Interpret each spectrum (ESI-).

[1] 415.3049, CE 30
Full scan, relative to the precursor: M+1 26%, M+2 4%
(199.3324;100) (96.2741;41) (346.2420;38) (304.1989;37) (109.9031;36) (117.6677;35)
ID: Best ion formula, uncertain: C23H43O6-. Some main peaks are unassigned, so the spectrum may be mixed. Eluted at 169 s.

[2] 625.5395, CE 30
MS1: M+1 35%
(269.2476;100)(C17H33O2-) (197.5187;1) (269.1786;1)
ID: Best ion formula, uncertain: C38H73O6-. A better scan would help confirm this. Confidence 0.79. Eluted at 169 s.

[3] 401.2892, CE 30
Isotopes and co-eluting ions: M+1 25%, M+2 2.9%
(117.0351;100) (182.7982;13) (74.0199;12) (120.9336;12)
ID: Best ion formula, uncertain: C22H41O6-. Eluted at 170 s.

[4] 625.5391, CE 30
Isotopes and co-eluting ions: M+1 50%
(269.2475;100)(C17H33O2-)
ID: Best ion formula, uncertain: C38H73O6-. A better scan would help confirm this. Confidence 0.79. Eluted at 172 s.

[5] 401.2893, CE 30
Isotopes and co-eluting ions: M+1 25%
(117.0350;100)(C8H5O-) (260.2232;11) (152.5874;10) (130.9426;8) (126.4450;8)
ID: Best ion formula, uncertain: C22H41O6-. Confidence 0.55. Eluted at 173 s.
Candidates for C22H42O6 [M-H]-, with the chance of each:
Span 40, CCCCCCCCCCCCCCCC(=O)OCC(O)C1OCC(O)C1O, p=0.11
none of these, p=0.89

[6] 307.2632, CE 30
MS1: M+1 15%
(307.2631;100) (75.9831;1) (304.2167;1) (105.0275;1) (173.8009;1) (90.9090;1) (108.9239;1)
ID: Best ion formula, uncertain: C20H35O2-. Eluted at 175 s.

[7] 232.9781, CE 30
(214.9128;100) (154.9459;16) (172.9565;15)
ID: Reads as inorganic or metal-containing ion. Confidence 0.80. The spectrum may be mixed. Eluted at 176 s.

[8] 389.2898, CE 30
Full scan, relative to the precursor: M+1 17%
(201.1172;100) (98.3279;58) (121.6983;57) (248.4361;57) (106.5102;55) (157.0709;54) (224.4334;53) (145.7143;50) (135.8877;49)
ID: Best ion formula, uncertain: C21H41O6-. A better scan would help confirm this. Some main peaks are unassigned, so the spectrum may be mixed. Eluted at 177 s.

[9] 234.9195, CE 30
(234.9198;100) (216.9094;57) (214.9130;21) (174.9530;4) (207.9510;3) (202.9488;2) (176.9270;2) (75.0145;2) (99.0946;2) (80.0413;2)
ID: Neutral losses: H2O to 216.9094, HF to 214.9130. Eluted at 178 s.

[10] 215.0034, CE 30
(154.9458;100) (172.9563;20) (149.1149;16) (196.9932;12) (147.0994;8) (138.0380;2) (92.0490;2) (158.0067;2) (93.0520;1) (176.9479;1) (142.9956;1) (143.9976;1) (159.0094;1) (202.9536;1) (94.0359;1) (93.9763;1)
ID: Ranked ion formulas (unconfirmed): C10H9Cl2O- 0.41; C9H9ClO2P- 0.12. The spectrum may be mixed. Eluted at 179 s.

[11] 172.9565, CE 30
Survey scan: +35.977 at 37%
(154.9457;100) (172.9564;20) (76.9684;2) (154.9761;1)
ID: Best ion formula, uncertain: C7H3Cl2O-. May be an in-source fragment. Confidence 0.83. Eluted at 180 s.

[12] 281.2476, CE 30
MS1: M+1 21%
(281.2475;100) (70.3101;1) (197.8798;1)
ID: Best ion formula, uncertain: C18H33O2-. A better scan would help confirm this. Eluted at 182 s.

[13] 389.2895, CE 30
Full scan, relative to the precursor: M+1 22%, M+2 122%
(117.0348;100)(C8H5O-) (369.2798;4) (330.8044;4) (331.2042;3) (184.1129;3) (120.1400;3) (111.0953;3)
ID: Best ion formula, uncertain: C21H41O6-. A better scan would help confirm this. Confidence 0.82. Eluted at 182 s.

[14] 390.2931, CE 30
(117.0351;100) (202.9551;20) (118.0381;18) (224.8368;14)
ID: Best ion formula, uncertain: C21H41O6-. The selected precursor is its M+1 isotope peak. Eluted at 182 s.

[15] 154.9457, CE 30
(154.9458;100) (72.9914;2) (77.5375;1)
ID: Best ion formula, uncertain: C7HCl2-. May be an in-source fragment. Eluted at 182 s.

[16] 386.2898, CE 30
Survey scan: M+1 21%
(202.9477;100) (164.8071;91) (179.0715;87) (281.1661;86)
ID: Best ion formula, uncertain: C21H40NO5-. Some main peaks are unassigned, so the spectrum may be mixed. Eluted at 183 s.

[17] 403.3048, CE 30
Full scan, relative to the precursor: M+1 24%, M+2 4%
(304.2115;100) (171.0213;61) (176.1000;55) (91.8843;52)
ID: Best ion formula, uncertain: C22H43O6-. Some main peaks are unassigned, so the spectrum may be mixed. Eluted at 183 s.

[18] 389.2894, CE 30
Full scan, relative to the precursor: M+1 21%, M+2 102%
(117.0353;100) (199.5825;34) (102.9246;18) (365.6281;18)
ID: Best ion formula, uncertain: C21H41O6-. A better scan would help confirm this. Eluted at 184 s.

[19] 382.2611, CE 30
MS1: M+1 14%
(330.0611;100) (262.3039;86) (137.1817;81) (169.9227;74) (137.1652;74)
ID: Best ion formula, uncertain: C21H36NO5-. A better scan would help confirm this. Some main peaks are unassigned, so the spectrum may be mixed. Eluted at 185 s.

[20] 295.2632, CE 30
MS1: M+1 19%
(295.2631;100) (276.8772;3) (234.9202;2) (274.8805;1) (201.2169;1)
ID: Best ion formula, uncertain: C19H35O2-. A better scan would help confirm this. Eluted at 185 s.

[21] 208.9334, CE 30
(172.9562;100)(C7H3Cl2O- (loss of HCl)) (154.9458;86) (201.1142;29) (126.9993;27) (90.9291;15)
ID: C7H4Cl3O-; most likely C7H5Cl3O as [M-H]-. No structure assigned. Confidence 0.81. Eluted at 185 s.

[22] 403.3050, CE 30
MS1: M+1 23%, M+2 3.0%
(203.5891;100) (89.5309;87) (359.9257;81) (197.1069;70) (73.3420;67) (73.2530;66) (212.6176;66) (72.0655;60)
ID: Best ion formula, uncertain: C22H43O6-. Some main peaks are unassigned, so the spectrum may be mixed. Eluted at 186 s.

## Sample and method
MS platform: Thermo Q Exactive Plus Orbitrap
Preparation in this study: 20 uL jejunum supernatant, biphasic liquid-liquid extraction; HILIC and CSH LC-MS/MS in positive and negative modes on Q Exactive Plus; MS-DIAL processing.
Method: CSH, negative mode
Run type: pooled QC
This injection: material: Jejunum
Title: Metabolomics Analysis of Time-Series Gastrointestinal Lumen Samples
